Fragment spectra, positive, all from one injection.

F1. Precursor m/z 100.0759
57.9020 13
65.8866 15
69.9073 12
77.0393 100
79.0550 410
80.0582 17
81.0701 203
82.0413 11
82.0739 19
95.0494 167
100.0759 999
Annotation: Composition C5H10NO+; not identified further. May be an in-source fragment. RT = 0.5 min

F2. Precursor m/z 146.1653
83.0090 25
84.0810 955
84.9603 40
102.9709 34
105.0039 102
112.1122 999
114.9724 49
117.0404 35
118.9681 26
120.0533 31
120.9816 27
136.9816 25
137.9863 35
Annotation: Composition C7H20N3+; not identified further. Much of the strong signal is not assigned to this ion. RT = 0.6 min

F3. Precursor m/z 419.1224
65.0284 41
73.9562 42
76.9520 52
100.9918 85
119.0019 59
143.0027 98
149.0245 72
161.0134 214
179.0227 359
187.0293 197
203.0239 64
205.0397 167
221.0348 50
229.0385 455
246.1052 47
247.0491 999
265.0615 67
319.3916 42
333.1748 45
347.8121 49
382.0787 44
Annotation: Likely metal adduct ion. Estimated probability 0.65. RT = 6.7 min

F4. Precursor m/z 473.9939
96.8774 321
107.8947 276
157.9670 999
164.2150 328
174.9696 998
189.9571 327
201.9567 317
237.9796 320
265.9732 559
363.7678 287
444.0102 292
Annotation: Likely inorganic or metal-containing ion. Estimated probability 0.65. RT = 0.8 min

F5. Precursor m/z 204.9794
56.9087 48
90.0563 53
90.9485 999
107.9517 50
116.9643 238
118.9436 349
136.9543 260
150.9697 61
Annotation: Likely inorganic or metal-containing ion. Estimated probability 0.65. RT = 2.5 min

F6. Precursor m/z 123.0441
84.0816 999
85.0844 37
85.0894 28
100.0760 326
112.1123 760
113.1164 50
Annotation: Unknown. RT = 0.5 min

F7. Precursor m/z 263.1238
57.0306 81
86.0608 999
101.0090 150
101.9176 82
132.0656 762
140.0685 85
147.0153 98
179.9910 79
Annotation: Ion formula probably C10H19N2O6+. Estimated probability 0.84. RT = 0.7 min.
Annotated peaks: 86.0608 C4H8NO+; 132.0656 C5H10NO3+

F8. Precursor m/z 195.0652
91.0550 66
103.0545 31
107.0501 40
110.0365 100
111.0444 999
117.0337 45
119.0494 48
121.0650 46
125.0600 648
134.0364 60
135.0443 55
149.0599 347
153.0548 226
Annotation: [M+H]+ of C10H10O4; a weak lead is Vanillin acetate, COc1cc(C=O)ccc1OC(C)=O or something close to it. Estimated probability 0.51. RT = 4.1 min.
Annotated peaks: 91.0550 C7H7+; 110.0365 C6H6O2+•; 111.0444 C6H7O2+ loss of C4H4O2; 117.0337 C8H5O+ loss of C2H6O3; 119.0494 C8H7O+ loss of C2H4O3; 121.0650 C8H9O+ loss of C2H2O3; 125.0600 C7H9O2+ loss of C3H2O2; 135.0443 C8H7O2+ loss of C2H4O2; 149.0599 C9H9O2+ loss of CH2O2; 153.0548 C8H9O3+ loss of C2H2O
Ranked candidates for C10H10O4 [M+H]+: Vanillin acetate, COc1cc(C=O)ccc1OC(C)=O 36%; (5-formyl-2-methoxyphenyl) acetate, COc1ccc(C=O)cc1OC(C)=O 7%; other 57%

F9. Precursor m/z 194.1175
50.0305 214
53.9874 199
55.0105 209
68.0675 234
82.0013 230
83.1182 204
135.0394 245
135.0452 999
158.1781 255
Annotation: Composition C11H16NO2+; not identified further. Much of the strong signal is not assigned to this ion. RT = 1.8 min

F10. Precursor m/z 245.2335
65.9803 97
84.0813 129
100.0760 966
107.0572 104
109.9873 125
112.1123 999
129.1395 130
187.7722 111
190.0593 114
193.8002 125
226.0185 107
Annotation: [M+H]+ of C12H28N4O; best candidate, uncertain: N1-acetylspermine, CC(=O)NCCCNCCCCNCCCN. Likely class: Carboxylic acids and derivatives. Estimated probability 0.66. RT = 1.0 min.
Annotated peaks: 84.0813 C5H10N+; 100.0760 C5H10NO+; 112.1123 C7H14N+; 129.1395 C7H17N2+
Ranked candidates for C12H28N4O [M+H]+: N1-acetylspermine, CC(=O)NCCCNCCCCNCCCN 66%; other 34%

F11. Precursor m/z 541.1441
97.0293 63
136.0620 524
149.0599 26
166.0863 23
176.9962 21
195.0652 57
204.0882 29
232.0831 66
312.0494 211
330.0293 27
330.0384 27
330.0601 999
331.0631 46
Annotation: Low-mass fragments fit 97.0293 C5H5O2+. RT = 4.1 min

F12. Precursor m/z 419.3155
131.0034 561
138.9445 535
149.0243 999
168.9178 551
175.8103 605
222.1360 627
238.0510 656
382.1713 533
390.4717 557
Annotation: [M+H]+ of C26H42O4; a weak lead is Diisononyl phthalate, CC(C)CCCCCCOC(=O)c1ccccc1C(=O)OCCCCCCC(C)C or something close to it. Much of the strong signal is not assigned to this ion. RT = 6.9 min

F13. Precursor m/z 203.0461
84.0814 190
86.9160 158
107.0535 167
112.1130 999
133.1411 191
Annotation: Unknown. RT = 0.7 min

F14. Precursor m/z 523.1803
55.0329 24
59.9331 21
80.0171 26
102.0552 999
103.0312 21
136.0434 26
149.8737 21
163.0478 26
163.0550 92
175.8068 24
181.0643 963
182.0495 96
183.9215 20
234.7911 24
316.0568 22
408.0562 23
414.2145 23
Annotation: Low-mass fragments fit 102.0552 C4H8NO2+. Formula candidates: C19H32N4O11P+ (70% of fragment height). RT = 0.7 min

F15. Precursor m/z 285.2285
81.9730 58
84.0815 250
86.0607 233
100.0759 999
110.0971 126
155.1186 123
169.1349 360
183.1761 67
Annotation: Likely formula C14H28N4O2 ([M+H]+, ion C14H29N4O2+). Estimated probability 0.80. RT = 0.8 min.
Annotated peaks: 84.0815 C5H10N+; 86.0607 C4H8NO+; 100.0759 C5H10NO+; 110.0971 C7H12N+; 155.1186 C8H15N2O+; 169.1349 C9H17N2O+; 183.1761 C12H23O+
Ranked candidates for C14H28N4O2 [M+H]+: CC(=O)NCCCNCC=CCNCCCNC(C)=O (in silico) 17%; other 83%

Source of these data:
Mass spectrometer: Thermo Fusion
Material: metabolite standards
Run type: standard
Dataset: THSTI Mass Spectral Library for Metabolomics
Keywords: metabolomics, standards
Accession: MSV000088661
